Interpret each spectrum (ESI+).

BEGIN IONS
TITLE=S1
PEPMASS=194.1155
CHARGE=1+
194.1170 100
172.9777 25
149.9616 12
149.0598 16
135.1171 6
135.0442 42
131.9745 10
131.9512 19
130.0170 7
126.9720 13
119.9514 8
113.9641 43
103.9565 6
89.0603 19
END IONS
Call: The ion is C9H17NNaO2+. This ion alone may not settle the call. Much of the strong signal is not assigned to this ion. Eluted at 6.4 min.

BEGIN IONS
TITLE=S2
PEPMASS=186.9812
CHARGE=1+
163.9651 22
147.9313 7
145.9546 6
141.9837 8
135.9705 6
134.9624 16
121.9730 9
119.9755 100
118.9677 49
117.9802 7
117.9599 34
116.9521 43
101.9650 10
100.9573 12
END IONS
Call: Likely inorganic or metal-containing ion. (p = 0.80). Eluted at 6.4 min.

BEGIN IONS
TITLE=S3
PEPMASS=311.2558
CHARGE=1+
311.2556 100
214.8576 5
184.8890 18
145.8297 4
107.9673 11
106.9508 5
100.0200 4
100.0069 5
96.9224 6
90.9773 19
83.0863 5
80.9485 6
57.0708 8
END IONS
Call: The ion is C17H36NaO3+. This ion alone may not settle the call. Eluted at 6.5 min.

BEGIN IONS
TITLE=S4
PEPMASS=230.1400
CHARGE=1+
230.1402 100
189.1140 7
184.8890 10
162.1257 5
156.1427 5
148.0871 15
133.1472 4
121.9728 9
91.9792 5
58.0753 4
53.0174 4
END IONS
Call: The ion is C12H16N5+. This scan alone may not settle the call. Eluted at 6.5 min.

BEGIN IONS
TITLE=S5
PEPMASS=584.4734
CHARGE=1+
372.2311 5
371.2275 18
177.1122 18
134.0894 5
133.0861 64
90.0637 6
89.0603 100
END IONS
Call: [M+NH4]+ of C30H62O9; a weak lead is CCCCCCCCCCCCCCOCCOCCOCCOCCOCCOCCOCCOCCO or something close to it. (p = 0.59). Eluted at 6.5 min.
Peak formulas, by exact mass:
177.1122 C8H17O4+
133.0861 C6H13O3+
89.0603 C4H9O2+
Candidates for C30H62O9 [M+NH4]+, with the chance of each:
CCCCCCCCCCCCCCOCCOCCOCCOCCOCCOCCOCCOCCO, p=0.59
something else, p=0.41

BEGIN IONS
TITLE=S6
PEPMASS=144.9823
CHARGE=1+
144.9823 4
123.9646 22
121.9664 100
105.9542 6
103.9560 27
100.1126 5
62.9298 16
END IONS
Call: Likely inorganic or metal-containing ion. (p = 0.80). Eluted at 6.6 min.

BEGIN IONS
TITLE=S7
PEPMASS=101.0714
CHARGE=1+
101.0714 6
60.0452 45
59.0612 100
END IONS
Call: Best ion formula, uncertain: C4H9N2O+. (p = 0.88). Eluted at 6.6 min.
Peak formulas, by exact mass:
101.0714 C4H9N2O+ (precursor)
60.0452 C2H6NO+ (loss of C2H3N)
59.0612 C2H7N2+ (loss of C2H2O)

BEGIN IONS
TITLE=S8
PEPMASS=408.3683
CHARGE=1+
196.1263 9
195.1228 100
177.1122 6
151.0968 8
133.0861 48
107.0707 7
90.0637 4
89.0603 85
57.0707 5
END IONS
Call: [M+NH4]+ of C22H46O5; a weak lead is 2-[2-[2-(2-tetradecoxyethoxy)ethoxy]ethoxy]ethanol, CCCCCCCCCCCCCCOCCOCCOCCOCCO or something close to it. Class: Organooxygen compounds. (p = 0.63). Eluted at 6.6 min.
Peak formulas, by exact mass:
195.1228 C8H19O5+
151.0968 C6H15O4+
107.0707 C4H11O3+
57.0707 C4H9+
Candidates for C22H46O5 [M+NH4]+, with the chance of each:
2-[2-[2-(2-tetradecoxyethoxy)ethoxy]ethoxy]ethanol, CCCCCCCCCCCCCCOCCOCCOCCOCCO, p=0.63
something else, p=0.37

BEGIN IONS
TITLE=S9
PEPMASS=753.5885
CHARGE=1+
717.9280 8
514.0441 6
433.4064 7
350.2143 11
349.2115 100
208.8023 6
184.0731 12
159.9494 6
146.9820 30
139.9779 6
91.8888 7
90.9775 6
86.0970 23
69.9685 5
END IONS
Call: Best ion formula, uncertain: C41H83N2NaO6P+. Eluted at 6.6 min.

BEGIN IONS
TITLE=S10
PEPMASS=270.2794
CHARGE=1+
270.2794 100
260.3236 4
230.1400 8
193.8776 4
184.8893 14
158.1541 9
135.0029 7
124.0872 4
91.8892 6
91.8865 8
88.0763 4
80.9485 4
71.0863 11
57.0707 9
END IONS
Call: Best ion formula, uncertain: C17H36NO+. Eluted at 6.7 min.

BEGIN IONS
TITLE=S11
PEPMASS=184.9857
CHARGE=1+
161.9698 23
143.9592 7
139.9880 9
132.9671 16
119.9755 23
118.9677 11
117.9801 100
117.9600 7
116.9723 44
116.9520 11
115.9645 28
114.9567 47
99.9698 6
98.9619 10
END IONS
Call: Likely inorganic or metal-containing ion. (p = 0.80). Eluted at 6.7 min.

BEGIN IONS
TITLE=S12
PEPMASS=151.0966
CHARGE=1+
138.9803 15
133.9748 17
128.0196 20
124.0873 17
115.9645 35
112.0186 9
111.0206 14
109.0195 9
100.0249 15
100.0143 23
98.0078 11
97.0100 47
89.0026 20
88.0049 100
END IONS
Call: Best ion formula, uncertain: C6H15O4+. Much of the strong signal is not assigned to this ion. Eluted at 6.7 min.

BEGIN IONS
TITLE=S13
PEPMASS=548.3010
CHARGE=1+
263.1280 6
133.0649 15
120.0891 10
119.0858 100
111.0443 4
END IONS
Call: Low-mass fragments fit 133.0649 C9H9O+, 119.0858 C9H11+. Eluted at 6.7 min.

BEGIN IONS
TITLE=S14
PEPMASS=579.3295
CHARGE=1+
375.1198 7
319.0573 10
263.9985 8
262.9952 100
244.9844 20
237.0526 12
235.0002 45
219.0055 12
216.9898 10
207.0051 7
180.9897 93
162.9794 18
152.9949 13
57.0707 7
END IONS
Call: Ion C28H52O10P+, likely [M+H]+ of C28H51O10P; structure open. (p = 0.86). Eluted at 6.7 min.
Peak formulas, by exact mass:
262.9952 C8H8O8P+
244.9844 C8H6O7P+
237.0526 C8H14O6P+
235.0002 C7H8O7P+
219.0055 C7H8O6P+
216.9898 C7H6O6P+
207.0051 C6H8O6P+
180.9897 C4H6O6P+
162.9794 C4H4O5P+
152.9949 C3H6O5P+
57.0707 C4H9+
Candidates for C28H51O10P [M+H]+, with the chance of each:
CCCCOC(=O)CC(C(=O)OCCCC)P(=O)(OCCCC)C(CC(=O)OCCCC)C(=O)OCCCC (in silico), p=0.18
something else, p=0.82

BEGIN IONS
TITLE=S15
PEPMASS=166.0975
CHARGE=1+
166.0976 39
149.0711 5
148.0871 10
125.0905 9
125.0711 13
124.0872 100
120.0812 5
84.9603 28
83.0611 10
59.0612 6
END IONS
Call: Ion C8H12N3O+, likely [M+H]+ of C8H11N3O; structure open. (p = 0.86). Eluted at 6.7 min.
Peak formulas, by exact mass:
166.0976 C8H12N3O+ (precursor)
149.0711 C8H9N2O+ (loss of NH3)
148.0871 C8H10N3+ (loss of H2O)
125.0711 C6H9N2O+ (loss of C2H3N)
124.0872 C6H10N3+ (loss of C2H2O)
83.0611 C4H7N2+ (loss of C4H5NO)
59.0612 C2H7N2+
Candidates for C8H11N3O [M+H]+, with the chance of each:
N-(2,4-diaminophenyl)acetamide, CC(=O)Nc1ccc(N)cc1N, p=0.08
CC(=O)Nc1cnc(C)nc1C (in silico), p=0.05
N-(2,5-dimethylpyrimidin-4-yl)acetamide, CC(=O)Nc1nc(C)ncc1C (in silico), p=0.03
something else, p=0.84

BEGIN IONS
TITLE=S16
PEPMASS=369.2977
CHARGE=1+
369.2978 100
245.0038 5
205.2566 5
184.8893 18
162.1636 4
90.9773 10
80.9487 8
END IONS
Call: Best ion formula, uncertain: C20H42NaO4+. This ion alone may not settle the call. Eluted at 6.7 min.

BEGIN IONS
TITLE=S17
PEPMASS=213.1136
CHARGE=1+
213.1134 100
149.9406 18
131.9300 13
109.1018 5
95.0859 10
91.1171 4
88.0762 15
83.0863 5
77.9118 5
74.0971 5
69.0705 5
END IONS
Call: Best ion formula, uncertain: C12H13N4+. This ion alone may not settle the call. Eluted at 6.7 min.

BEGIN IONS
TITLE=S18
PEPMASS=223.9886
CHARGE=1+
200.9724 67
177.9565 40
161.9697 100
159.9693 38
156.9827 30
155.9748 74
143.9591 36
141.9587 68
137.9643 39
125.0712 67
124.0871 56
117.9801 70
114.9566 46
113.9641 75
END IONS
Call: Likely inorganic or metal-containing ion. (p = 0.80). Eluted at 6.8 min.

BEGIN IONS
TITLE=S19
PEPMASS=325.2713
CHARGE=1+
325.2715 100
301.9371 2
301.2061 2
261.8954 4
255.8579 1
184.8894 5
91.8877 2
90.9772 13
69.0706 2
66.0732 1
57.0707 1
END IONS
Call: Best ion formula, uncertain: C18H38NaO3+. This ion alone may not settle the call. Eluted at 6.8 min.

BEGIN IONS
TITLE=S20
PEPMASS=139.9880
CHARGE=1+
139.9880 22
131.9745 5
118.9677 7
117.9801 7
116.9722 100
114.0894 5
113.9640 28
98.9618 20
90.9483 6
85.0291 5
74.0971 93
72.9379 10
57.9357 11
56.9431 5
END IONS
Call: Likely inorganic or metal-containing ion. This scan alone may not settle the call. (p = 0.78). Eluted at 6.8 min.

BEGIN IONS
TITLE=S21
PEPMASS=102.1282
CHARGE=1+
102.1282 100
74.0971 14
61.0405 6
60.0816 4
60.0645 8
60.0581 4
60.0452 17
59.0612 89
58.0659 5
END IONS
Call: The ion is C6H16N+. Eluted at 6.8 min.

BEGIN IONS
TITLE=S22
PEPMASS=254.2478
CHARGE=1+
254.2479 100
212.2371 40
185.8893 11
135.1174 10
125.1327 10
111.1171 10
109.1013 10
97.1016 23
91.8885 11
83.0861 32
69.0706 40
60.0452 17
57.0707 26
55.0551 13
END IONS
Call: Ion C16H32NO+, likely [M+H]+ of C16H31NO; structure open. (p = 0.77). Eluted at 7.0 min.
Peak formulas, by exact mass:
254.2479 C16H32NO+ (precursor)
212.2371 C14H30N+ (loss of C2H2O)
135.1174 C10H15+
125.1327 C9H17+
111.1171 C8H15+
109.1013 C8H13+
97.1016 C7H13+
83.0861 C6H11+
69.0706 C5H9+
60.0452 C2H6NO+
57.0707 C4H9+
55.0551 C4H7+

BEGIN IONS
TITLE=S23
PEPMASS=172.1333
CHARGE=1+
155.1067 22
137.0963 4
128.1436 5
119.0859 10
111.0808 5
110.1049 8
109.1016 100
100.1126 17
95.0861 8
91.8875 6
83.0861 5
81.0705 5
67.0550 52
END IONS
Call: Ion C9H18NO2+, likely [M+NH4]+ of C9H14O2; structure open. (p = 0.88). Eluted at 7.0 min.
Peak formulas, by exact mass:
155.1067 C9H15O2+ (loss of NH3)
137.0963 C9H13O+ (loss of H2O + NH3)
119.0859 C9H11+ (loss of 2 H2O + NH3)
111.0808 C7H11O+ (loss of C2H7NO)
109.1016 C8H13+ (loss of CH5NO2)
95.0861 C7H11+ (loss of C2H7NO2)
83.0861 C6H11+ (loss of C3H7NO2)
81.0705 C6H9+ (loss of C3H9NO2)
67.0550 C5H7+

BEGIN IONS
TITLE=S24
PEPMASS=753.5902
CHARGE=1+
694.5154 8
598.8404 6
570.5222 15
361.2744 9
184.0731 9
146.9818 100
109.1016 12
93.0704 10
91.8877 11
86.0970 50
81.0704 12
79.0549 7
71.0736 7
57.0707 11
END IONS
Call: Tentatively the lipid SM 36:1;O2 (C41H83N2O6P, [M+Na]+). (p = 0.52). Eluted at 7.0 min.
Peak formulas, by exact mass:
694.5154 C38H74NNaO6P+ (loss of C3H9N)
361.2744 C23H37O3+
146.9818 C2H5NaO4P+
109.1016 C8H13+
93.0704 C7H9+
86.0970 C5H12N+
81.0704 C6H9+
79.0549 C6H7+
57.0707 C4H9+

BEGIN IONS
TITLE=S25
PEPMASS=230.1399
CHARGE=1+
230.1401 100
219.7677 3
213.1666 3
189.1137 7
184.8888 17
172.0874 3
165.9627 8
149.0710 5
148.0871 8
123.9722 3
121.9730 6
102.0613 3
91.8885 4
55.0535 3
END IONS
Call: The ion is C12H16N5+. This scan alone may not settle the call. Eluted at 7.0 min.

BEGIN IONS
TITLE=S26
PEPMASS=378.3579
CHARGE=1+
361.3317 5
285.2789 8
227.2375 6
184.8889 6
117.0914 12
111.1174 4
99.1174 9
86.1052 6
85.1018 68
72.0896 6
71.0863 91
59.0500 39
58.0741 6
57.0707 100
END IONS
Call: [M+NH4]+ of C21H44O4; a weak lead is 1-[1-(1-dodecoxypropan-2-yloxy)propan-2-yloxy]propan-2-ol, CCCCCCCCCCCCOCC(C)OCC(C)OCC(C)O or something close to it. (p = 0.69). Eluted at 7.0 min.
Peak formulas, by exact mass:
361.3317 C21H45O4+ (loss of NH3)
285.2789 C18H37O2+ (loss of C3H11NO2)
117.0914 C6H13O2+
111.1174 C8H15+
99.1174 C7H15+
85.1018 C6H13+
71.0863 C5H11+
59.0500 C3H7O+
57.0707 C4H9+
Candidates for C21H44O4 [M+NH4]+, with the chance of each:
1-[1-(1-dodecoxypropan-2-yloxy)propan-2-yloxy]propan-2-ol, CCCCCCCCCCCCOCC(C)OCC(C)OCC(C)O, p=0.69
2-[2-(2-dodecoxypropoxy)propoxy]propan-1-ol, CCCCCCCCCCCCOC(C)COC(C)COC(C)CO, p=0.08
something else, p=0.23

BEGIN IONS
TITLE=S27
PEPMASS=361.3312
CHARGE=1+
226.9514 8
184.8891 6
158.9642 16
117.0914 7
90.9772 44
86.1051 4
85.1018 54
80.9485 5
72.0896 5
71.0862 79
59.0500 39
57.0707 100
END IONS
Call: [M+H]+ of C21H44O4; a weak lead is 1-[1-(1-dodecoxypropan-2-yloxy)propan-2-yloxy]propan-2-ol, CCCCCCCCCCCCOCC(C)OCC(C)OCC(C)O or something close to it. (p = 0.50). Eluted at 7.0 min.
Peak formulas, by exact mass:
117.0914 C6H13O2+
85.1018 C6H13+
71.0862 C5H11+
59.0500 C3H7O+
57.0707 C4H9+
Candidates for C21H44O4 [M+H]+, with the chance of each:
1-[1-(1-dodecoxypropan-2-yloxy)propan-2-yloxy]propan-2-ol, CCCCCCCCCCCCOCC(C)OCC(C)OCC(C)O, p=0.50
2-[2-(2-dodecoxypropoxy)propoxy]propan-1-ol, CCCCCCCCCCCCOC(C)COC(C)COC(C)CO, p=0.08
something else, p=0.42

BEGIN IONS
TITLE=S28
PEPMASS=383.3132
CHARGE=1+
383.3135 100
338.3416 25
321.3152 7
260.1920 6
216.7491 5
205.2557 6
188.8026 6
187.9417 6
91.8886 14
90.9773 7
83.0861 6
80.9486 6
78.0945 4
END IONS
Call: The ion is C21H44NaO4+. This ion alone may not settle the call. Eluted at 7.1 min.

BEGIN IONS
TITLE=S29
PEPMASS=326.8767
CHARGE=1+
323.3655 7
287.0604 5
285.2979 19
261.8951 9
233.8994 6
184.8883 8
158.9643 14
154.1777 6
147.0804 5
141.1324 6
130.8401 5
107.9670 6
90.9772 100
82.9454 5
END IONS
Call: Probably not a sample metabolite as such: salt cluster ion, C2H6O6Cl2Na4K+. (p = 0.97). Eluted at 7.1 min.

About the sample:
Organism: Homo sapiens
Acquired on: Q Exactive
Study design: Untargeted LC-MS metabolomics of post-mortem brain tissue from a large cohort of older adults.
Material: brain tissue
Project: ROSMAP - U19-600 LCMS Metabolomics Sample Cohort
Tags: brain
Accession: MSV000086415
